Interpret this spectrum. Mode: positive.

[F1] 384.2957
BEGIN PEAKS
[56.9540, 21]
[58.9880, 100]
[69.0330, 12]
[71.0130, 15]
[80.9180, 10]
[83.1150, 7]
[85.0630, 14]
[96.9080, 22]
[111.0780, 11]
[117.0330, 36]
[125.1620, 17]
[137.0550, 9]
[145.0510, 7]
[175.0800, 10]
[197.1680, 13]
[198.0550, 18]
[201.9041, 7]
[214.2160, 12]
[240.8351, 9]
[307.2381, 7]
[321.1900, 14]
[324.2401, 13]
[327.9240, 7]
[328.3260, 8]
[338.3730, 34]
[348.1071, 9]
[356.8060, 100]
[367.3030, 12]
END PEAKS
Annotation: No confident formula. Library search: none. It comes off at 53.9 min.

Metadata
Source: Homo sapiens
MS platform: Orbitrap Eclipse
Method: MS/MS in quadrupole linear ion trap
Material: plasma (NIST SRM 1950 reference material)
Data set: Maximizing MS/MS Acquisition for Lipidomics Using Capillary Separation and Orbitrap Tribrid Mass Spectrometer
